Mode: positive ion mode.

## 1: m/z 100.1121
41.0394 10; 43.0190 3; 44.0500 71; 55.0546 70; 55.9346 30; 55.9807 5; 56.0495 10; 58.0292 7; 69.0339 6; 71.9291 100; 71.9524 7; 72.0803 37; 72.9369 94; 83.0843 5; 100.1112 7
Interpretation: Likely formula C6H13N ([M+H]+, ion C6H14N+).

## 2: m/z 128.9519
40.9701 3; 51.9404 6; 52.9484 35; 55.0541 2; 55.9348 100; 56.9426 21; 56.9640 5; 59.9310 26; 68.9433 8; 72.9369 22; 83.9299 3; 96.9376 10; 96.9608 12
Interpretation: Reads as inorganic or metal-containing ion. (p = 0.80).

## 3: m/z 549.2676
67.0549 4 C5H7+; 70.0641 3; 104.0518 3; 162.9982 5; 181.0107 6 C6H6NaO5+; 199.0199 21 C6H8NaO6+; 217.0300 12 C6H10NaO7+; 243.0275 3; 263.1387 3 C17H20NaO+; 348.1655 3; 355.2246 7; 373.1585 17 C19H26NaO6+ (C8H16O4 lost); 373.2327 52 C21H34NaO4+ (C6H8O6 lost); 374.2372 8; 415.2444 4; 421.6889 3; 531.9464 3; 549.2651 100 precursor
Interpretation: Best ion formula, uncertain: C27H42NaO10+. (p = 0.82).

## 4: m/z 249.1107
55.0541 100 C4H7+ (C10H10O4 lost); 67.0527 18; 95.0475 16; 97.0613 16; 101.0214 33; 105.0701 22 C8H9+ (C6H8O4 lost); 107.0461 16; 121.0639 17 C8H9O+ (C6H8O3 lost); 135.0429 61 C8H7O2+ (C6H10O2 lost); 153.0540 54 C8H9O3+ (C6H8O lost); 158.8653 15; 165.0542 72 C9H9O3+ (C5H8O lost); 171.1086 17; 179.1041 28; 186.0129 16; 189.0893 21 C12H13O2+ (C2H4O2 lost); 203.1064 15 C13H15O2+ (CH2O2 lost); 207.1018 26 C12H15O3+ (C2H2O lost)
Interpretation: Best ion formula, uncertain: C14H17O4+. (p = 0.55).

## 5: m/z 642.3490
86.0958 3; 141.0145 3; 158.0827 2; 185.1322 2; 213.1656 3; 227.1412 2; 318.2023 2; 319.2406 5 C24H31+; 337.2516 30 C24H33O+; 370.2304 2; 412.2828 100 C26H38NO3+; 413.2862 12; 430.2941 48 C26H40NO4+; 431.2978 4; 448.3036 13 C26H42NO5+ (C6H10O7 lost); 466.1737 3; 466.3205 6; 588.3136 3
Interpretation: Tentatively CC(CCC(=O)NCC(=O)O)C1CCC2C3C(O)CC4CC(OC5OC(C(=O)O)C(O)C(O)C5O)CCC4(C)C3CC(O)C12C or a related isomer (C32H51NO12, [M+H]+). Likely class: Steroids and steroid derivatives. (p = 0.52).
Chance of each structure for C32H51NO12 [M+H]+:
CC(CCC(=O)NCC(=O)O)C1CCC2C3C(O)CC4CC(OC5OC(C(=O)O)C(O)C(O)C5O)CCC4(C)C3CC(O)C12C: 0.18
CC(CCC(=O)NCC(=O)O)C1CCC2C3CCC4CC(OC5OC(C(=O)O)C(O)C(O)C5O)CC(O)C4(C)C3CC(O)C12C: 0.08
CC(CCC(=O)NCC(=O)O)C1CCC2C3C(O)C(OC4OC(C(=O)O)C(O)C(O)C4O)C4CC(O)CCC4(C)C3CCC12C (in silico): 0.03
other: 0.71

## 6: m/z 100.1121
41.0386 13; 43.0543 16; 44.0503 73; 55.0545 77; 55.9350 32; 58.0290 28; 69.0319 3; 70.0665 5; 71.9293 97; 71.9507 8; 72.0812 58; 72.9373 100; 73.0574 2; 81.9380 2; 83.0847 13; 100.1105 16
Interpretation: Likely formula C6H13N ([M+H]+, ion C6H14N+).

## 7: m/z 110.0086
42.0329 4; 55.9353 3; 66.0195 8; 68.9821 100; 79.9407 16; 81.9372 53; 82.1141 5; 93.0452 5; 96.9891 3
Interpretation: Reads as inorganic or metal-containing ion. (p = 0.80).

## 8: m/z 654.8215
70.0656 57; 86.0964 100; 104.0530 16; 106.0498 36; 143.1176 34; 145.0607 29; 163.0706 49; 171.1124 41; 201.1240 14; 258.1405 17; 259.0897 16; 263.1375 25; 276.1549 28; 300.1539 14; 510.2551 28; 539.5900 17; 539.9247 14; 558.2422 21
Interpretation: Fragments with one fitting formula: 106.0498 C3H8NO3+, 86.0964 C5H12N+, 70.0656 C4H8N+. Formula: undetermined. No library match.

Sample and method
Source: Homo sapiens
Instrument: 6545 Q-TOF LC/MS
Dataset: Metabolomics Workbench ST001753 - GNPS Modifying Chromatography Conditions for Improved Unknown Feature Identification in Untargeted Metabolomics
